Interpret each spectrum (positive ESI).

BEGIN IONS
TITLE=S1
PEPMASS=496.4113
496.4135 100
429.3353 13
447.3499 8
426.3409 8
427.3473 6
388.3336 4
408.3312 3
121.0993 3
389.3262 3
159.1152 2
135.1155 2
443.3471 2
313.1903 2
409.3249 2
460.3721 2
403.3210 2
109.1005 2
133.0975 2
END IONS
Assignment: Formula candidates: C33H54NO2+ (score 0.24, explains 76%); C28H54N3O4+ (score 0.10, explains 92%). RT 8.6 min.

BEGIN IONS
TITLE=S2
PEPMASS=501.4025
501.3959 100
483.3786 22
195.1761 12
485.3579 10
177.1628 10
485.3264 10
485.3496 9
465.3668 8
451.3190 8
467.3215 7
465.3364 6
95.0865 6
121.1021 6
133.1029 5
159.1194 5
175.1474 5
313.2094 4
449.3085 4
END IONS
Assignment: By mass alone: 95.0865 C7H11+. RT 9.0 min.

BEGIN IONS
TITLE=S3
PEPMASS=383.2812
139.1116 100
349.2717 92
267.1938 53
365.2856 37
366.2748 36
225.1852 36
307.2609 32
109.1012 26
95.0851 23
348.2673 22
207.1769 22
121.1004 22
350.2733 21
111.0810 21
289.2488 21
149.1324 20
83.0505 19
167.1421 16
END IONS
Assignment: Formula candidates: C22H39O5+ (score 0.42, explains 82%). RT 8.9 min.

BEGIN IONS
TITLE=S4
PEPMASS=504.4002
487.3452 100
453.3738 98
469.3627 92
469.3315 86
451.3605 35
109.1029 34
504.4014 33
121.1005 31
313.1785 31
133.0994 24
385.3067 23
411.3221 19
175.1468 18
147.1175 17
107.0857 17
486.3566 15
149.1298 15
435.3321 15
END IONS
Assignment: Mass differences fit H2O + NH3 to 469.3627. RT 8.9 min.

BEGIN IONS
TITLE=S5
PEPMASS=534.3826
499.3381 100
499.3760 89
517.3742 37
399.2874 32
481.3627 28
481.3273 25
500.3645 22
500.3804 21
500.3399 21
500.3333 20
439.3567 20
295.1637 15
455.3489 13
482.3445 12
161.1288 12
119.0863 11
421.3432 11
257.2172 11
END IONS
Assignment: Best ion formula, uncertain: C31H52NO6+. A better scan would help confirm this. (p = 0.73). RT 9.0 min.
Annotated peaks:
  119.0863 = C9H11+
  399.2874 = C26H39O3+
  421.3432 = C30H45O+
  439.3567 = C30H47O2+ loss of CH5NO4
  455.3489 = C30H47O3+ loss of CH5NO3
  481.3273 = C31H45O4+ loss of 2 H2O + NH3
  482.3445 = C27H48NO6+ loss of C4H4
  499.3381 = C31H47O5+ loss of H2O + NH3
  500.3333 = C30H46NO5+ loss of CH6O

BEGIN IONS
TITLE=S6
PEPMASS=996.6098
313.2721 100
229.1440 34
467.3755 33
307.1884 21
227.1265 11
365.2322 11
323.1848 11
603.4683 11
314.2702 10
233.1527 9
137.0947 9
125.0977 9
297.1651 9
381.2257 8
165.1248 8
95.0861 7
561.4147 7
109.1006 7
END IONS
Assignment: By mass alone: 125.0977 C8H13O+, 95.0861 C7H11+. RT 8.9 min.

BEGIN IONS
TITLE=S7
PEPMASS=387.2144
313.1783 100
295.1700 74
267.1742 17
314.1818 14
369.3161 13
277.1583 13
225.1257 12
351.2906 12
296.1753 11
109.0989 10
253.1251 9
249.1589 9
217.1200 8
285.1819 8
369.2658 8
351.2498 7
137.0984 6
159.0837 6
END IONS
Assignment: Formula candidates: C21H32NaO5+ (score 0.08, explains 69%). RT 8.7 min.

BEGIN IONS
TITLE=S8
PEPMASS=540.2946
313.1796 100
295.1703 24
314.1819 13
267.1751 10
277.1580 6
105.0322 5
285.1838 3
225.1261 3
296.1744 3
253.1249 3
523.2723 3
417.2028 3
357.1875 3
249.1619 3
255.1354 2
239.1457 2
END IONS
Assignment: Best ion formula, uncertain: C31H42NO7+. (p = 0.57). RT 9.0 min.
Annotated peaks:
  105.0322 = C7H5O+
  267.1751 = C19H23O+
  277.1580 = C20H21O+
  295.1703 = C20H23O2+
  313.1796 = C20H25O3+

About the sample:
Source given for the study: eudicotyledons
Mass spectrometer: Maxis II q-TOF
Preparation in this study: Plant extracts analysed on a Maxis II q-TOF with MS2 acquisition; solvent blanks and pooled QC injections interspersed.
Study design: Untargeted LC-MS/MS profiling of various Euphorbia species and plant parts (stems, trunks, pools) with QC and solvent blank runs. The design compares species, with no intervention.
Study: Various plant parts
Tags: Euphorbia, LC-MS
